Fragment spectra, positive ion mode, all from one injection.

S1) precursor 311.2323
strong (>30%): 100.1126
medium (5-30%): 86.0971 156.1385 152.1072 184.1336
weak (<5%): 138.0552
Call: Ranked ion formulas (unconfirmed): C17H31N2O3+, score 0.55. The first would be C17H30N2O3 as [M+H]+. Under C17H31N2O3+: fragment formulas: 184.1336 C10H18NO2+, 156.1385 C9H18NO+, 152.1072 C9H14NO+, 100.1126 C6H14N+, 86.0971 C5H12N+. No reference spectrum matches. tR 5.9 min.

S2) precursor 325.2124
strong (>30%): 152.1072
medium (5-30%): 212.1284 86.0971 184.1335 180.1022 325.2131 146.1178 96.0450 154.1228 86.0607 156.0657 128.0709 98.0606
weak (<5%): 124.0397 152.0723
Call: Best ion formula, uncertain: C17H29N2O4+. Estimated probability 0.76. tR 6.0 min.
Annotated peaks: m/z 86.0607 C4H8NO+; m/z 86.0971 C5H12N+; m/z 96.0450 C5H6NO+; m/z 98.0606 C5H8NO+; m/z 128.0709 C6H10NO2+; m/z 146.1178 C7H16NO2+; m/z 152.1072 C9H14NO+; m/z 154.1228 C9H16NO+; m/z 156.0657 C7H10NO3+; m/z 180.1022 C10H14NO2+; m/z 184.1335 C10H18NO2+; m/z 212.1284 C11H18NO3+; m/z 325.2131 precursor

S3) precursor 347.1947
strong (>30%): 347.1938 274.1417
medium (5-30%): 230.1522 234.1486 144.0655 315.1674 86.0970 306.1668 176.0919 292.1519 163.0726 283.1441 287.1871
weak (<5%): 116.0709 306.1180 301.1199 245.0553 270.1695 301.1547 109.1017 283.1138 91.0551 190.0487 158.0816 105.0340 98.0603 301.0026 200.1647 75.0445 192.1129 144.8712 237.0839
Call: Best ion formula, uncertain: C17H28N2NaO4+. Another ion of the same compound would help confirm this. Estimated probability 0.75. tR 6.1 min.
Annotated peaks: m/z 86.0970 C5H12N+; m/z 91.0551 C7H7+; m/z 105.0340 C7H5O+; m/z 109.1017 C8H13+; m/z 116.0709 C5H10NO2+; m/z 144.0655 C6H10NO3+; m/z 158.0816 C7H12NO3+; m/z 176.0919 C7H14NO4+; m/z 190.0487 C8H9NNaO3+; m/z 230.1522 C13H21NNaO+; m/z 234.1486 C14H20NO2+; m/z 270.1695 C14H24NO4+; m/z 274.1417 C14H21NNaO3+; m/z 292.1519 C14H23NNaO4+; m/z 306.1668 C15H25NNaO4+; m/z 315.1674 C16H24N2NaO3+; m/z 347.1938 precursor

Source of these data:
Source: Alteromonas
Acquired on: Q Exactive
Sample metadata: medium: iron-supplemented medium; extract: PPL SPE, acidified to pH 2; genotype: wild type
Dataset: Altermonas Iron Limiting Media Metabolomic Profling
